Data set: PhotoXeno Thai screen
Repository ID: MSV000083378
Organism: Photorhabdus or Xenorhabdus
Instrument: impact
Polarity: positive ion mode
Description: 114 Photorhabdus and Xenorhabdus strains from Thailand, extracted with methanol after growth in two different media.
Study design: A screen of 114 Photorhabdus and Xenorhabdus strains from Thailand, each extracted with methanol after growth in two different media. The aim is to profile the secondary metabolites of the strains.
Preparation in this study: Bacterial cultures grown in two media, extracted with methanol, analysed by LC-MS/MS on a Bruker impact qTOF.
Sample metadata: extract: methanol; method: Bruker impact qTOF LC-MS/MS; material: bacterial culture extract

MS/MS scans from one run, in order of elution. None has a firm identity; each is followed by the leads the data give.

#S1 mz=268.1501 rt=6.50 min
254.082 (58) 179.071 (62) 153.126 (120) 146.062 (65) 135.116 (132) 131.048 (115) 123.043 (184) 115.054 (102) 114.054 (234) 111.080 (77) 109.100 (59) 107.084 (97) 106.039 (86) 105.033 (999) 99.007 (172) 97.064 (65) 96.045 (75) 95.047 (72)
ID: Tentative formulas, best first: C14H22NO4+ (score 0.27, explains 89%). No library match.

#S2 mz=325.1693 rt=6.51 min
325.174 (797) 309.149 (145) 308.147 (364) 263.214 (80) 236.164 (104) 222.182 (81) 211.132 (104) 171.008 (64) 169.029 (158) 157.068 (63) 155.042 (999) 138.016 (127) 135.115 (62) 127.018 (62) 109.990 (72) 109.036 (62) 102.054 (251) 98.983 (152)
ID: C14H26N2NaO5+; most likely C14H26N2O5 as [M+Na]+. No structure assigned. Class: Carboxylic acids and derivatives.
Annotated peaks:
  m/z 102.054 C4H8NO2+
  m/z 109.036 C3H6N2NaO+
  m/z 138.016 C4H5NNaO3+ loss of C10H21NO2
  m/z 155.042 C4H8N2NaO3+ loss of C10H18O2
  m/z 211.132 C12H19O3+ loss of C2H7N2NaO2
  m/z 222.182 C12H25NNaO+ loss of C2HNO4
  m/z 236.164 C14H22NO2+ loss of H4NNaO3
  m/z 308.147 C14H23NNaO5+ loss of NH3
  m/z 325.174 precursor
Chance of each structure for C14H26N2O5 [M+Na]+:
  3-hydroxydecanoyl asparagine, CCCCCCCC(O)CC(=O)NC(CC(N)=O)C(=O)O (in silico): 0.15
  none of these: 0.85

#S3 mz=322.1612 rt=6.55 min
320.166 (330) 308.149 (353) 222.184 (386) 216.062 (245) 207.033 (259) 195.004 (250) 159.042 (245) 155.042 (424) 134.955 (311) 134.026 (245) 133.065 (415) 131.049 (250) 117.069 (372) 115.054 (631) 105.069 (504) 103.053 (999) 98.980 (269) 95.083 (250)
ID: Formula: undetermined. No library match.

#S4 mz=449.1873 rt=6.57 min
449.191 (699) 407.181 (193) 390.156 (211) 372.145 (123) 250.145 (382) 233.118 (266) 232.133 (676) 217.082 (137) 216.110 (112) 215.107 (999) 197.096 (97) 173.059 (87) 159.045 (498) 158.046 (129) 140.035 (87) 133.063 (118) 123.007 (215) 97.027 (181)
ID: [M+H]+ of C22H28N2O8; a weak lead is CC(=O)NC1CC(=O)OC1C(O)C(=O)NC(CC(C)C)C1Cc2cccc(O)c2C(=O)O1 or something close to it.
Annotated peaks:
  m/z 97.027 C5H5O2+
  m/z 133.063 C9H9O+
  m/z 140.035 C6H6NO3+
  m/z 158.046 C6H8NO4+
  m/z 159.045 C10H7O2+
  m/z 173.059 C11H9O2+
  m/z 197.096 C14H13O+
  m/z 215.107 C14H15O2+
  m/z 232.133 C14H18NO2+
  m/z 372.145 C20H22NO6+ loss of C2H7NO2
  m/z 390.156 C20H24NO7+ loss of C2H5NO
  m/z 407.181 C20H27N2O7+ loss of C2H2O
  m/z 449.191 precursor
Chance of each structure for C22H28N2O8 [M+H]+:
  CC(=O)NC1CC(=O)OC1C(O)C(=O)NC(CC(C)C)C1Cc2cccc(O)c2C(=O)O1: 0.42
  none of these: 0.58

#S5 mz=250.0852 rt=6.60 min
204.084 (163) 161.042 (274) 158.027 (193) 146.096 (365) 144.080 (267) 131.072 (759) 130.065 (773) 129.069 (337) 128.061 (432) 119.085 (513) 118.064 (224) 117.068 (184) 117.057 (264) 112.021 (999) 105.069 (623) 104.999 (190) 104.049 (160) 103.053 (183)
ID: Ion formula probably C13H16NO2S+. This scan alone may not settle the call.
Annotated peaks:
  m/z 103.053 C8H7+ loss of C5H9NO2S
  m/z 104.049 C7H6N+ loss of C6H10O2S
  m/z 104.999 C3H5O2S+ loss of C10H11N
  m/z 105.069 C8H9+ loss of C5H7NO2S
  m/z 112.021 C5H6NS+ loss of C8H10O2
  m/z 117.068 C9H9+ loss of C4H7NO2S
  m/z 118.064 C8H8N+ loss of C5H8O2S
  m/z 119.085 C9H11+ loss of C4H5NO2S
  m/z 129.069 C10H9+ loss of C3H7NO2S
  m/z 130.065 C9H8N+ loss of C4H8O2S
  m/z 144.080 C10H10N+ loss of C3H6O2S
  m/z 146.096 C10H12N+ loss of C3H4O2S
  m/z 158.027 C6H8NO2S+ loss of C7H8
  m/z 161.042 C10H9S+ loss of C3H7NO2
  m/z 204.084 C12H14NS+ loss of CH2O2

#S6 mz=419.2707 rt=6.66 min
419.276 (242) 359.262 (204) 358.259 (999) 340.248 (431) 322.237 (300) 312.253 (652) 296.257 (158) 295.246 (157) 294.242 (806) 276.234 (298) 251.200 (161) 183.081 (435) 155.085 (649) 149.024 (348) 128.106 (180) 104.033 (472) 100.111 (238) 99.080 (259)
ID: Fragments with one fitting formula: 104.033 C3H6NO3+, 100.111 C6H14N+. Tentative formulas, best first: C20H39N2O7+ (score 0.12, explains 100%). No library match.

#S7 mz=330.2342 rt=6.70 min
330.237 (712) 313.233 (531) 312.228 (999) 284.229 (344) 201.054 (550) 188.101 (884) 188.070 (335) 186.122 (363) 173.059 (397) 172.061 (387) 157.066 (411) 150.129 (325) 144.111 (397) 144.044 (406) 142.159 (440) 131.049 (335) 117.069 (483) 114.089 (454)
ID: Losses from the precursor: CH2O2 to 284.229. Fragments with one fitting formula: 142.159 C9H20N+. Formula: undetermined. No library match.

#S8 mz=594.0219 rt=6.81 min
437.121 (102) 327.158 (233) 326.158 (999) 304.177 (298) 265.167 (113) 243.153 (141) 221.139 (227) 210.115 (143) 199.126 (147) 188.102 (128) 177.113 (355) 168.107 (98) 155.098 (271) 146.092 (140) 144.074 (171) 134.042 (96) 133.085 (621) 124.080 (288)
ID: Fragments with one fitting formula: 144.074 C5H10N3O2+. Formula: undetermined. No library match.

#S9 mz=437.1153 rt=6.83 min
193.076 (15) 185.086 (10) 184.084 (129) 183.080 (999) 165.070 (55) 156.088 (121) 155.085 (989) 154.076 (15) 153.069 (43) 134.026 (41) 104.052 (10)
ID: Tentative formulas, best first: C21H22N2NaO5S+ (score 0.15, explains 100%). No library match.

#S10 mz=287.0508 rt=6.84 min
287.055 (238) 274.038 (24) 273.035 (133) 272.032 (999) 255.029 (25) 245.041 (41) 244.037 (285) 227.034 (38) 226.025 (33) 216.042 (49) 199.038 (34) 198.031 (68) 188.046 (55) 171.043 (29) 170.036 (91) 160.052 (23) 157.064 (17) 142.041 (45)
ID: Tentative formulas, best first: C15H11O6+ (score 0.37, explains 97%). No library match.

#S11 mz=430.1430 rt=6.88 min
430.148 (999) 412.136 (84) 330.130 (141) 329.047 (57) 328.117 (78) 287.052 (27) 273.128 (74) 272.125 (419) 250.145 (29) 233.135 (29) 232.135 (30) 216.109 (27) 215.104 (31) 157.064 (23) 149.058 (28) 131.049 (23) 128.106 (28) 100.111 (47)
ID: Losses from the precursor: H2O to 412.136. Tentative formulas, best first: C17H24N3O10+ (score 0.73, explains 96%); C20H25NNaO8+ (score 0.18, explains 96%). Top candidate: [M+H]+ of C17H23N3O10. Assuming C17H24N3O10+: peaks explained: 412.136 C17H22N3O9+, 330.130 C13H20N3O7+, 329.047 C13H13O10+, 250.145 C14H20NO3+, 233.135 C11H21O5+, 215.104 C14H15O2+, 157.064 C11H9O+, 149.058 C9H9O2+, 131.049 C9H7O+, 128.106 C7H14NO+, 100.111 C6H14N+. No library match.

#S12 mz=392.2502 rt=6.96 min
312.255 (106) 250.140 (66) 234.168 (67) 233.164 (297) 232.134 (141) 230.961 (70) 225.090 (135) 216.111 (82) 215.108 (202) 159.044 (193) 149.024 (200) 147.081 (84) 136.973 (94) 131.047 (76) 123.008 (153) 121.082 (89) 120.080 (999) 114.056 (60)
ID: [M+H]+ of C21H33N3O4; a weak lead is Phe-Leu-Ile, CCC(C)C(NC(=O)C(CC(C)C)NC(=O)C(N)Cc1ccccc1)C(=O)O or something close to it. Class: Polypeptides. This scan alone may not settle the call.
Annotated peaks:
  m/z 114.056 C5H8NO2+
  m/z 120.080 C8H10N+
  m/z 147.081 C10H11O+
  m/z 149.024 C8H5O3+
  m/z 159.044 C10H7O2+
  m/z 215.108 C14H15O2+ loss of C7H19N3O2
  m/z 232.134 C14H18NO2+ loss of C7H16N2O2
  m/z 233.164 C14H21N2O+ loss of C7H13NO3
  m/z 250.140 C14H20NO3+ loss of C7H14N2O
Chance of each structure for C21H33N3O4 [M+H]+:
  Phe-Leu-Ile, CCC(C)C(NC(=O)C(CC(C)C)NC(=O)C(N)Cc1ccccc1)C(=O)O: 0.06
  Phe-Leu-Leu, CC(C)CC(NC(=O)C(CC(C)C)NC(=O)C(N)Cc1ccccc1)C(=O)O: 0.04
  Phe-Ile-Ile, CCC(C)C(NC(=O)C(NC(=O)C(N)Cc1ccccc1)C(C)CC)C(=O)O: 0.04
  none of these: 0.86

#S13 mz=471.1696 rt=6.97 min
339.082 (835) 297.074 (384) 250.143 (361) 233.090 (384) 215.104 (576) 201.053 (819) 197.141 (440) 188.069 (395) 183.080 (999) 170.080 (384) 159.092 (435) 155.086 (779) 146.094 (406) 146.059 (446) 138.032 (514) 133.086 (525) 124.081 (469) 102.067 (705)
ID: Formula: undetermined. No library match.

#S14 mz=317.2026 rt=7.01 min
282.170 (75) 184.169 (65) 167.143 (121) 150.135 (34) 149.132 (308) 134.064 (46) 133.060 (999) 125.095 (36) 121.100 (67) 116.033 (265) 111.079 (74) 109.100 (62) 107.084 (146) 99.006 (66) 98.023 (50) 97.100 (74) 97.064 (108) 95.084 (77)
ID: C15H29N2O5+; most likely C15H28N2O5 as [M+H]+. No structure assigned. Another ion of the same compound would help confirm this.
Annotated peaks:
  m/z 95.084 C7H11+
  m/z 97.064 C6H9O+
  m/z 97.100 C7H13+
  m/z 98.023 C4H4NO2+
  m/z 99.006 C4H3O3+
  m/z 107.084 C8H11+
  m/z 109.100 C8H13+
  m/z 111.079 C7H11O+
  m/z 116.033 C4H6NO3+
  m/z 121.100 C9H13+ loss of C6H16N2O5
  m/z 133.060 C4H9N2O3+ loss of C11H20O2
  m/z 149.132 C11H17+ loss of C4H12N2O5
  m/z 167.143 C11H19O+ loss of C4H10N2O4
  m/z 184.169 C11H22NO+ loss of C4H7NO4
  m/z 282.170 C15H24NO4+ loss of H2O + NH3

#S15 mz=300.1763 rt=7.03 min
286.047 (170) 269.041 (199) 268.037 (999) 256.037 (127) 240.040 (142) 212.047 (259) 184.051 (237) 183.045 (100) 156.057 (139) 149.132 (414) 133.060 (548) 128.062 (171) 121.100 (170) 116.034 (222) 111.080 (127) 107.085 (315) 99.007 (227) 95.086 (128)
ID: Fragments with one fitting formula: 149.132 C11H17+, 95.086 C7H11+. Formula: undetermined. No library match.
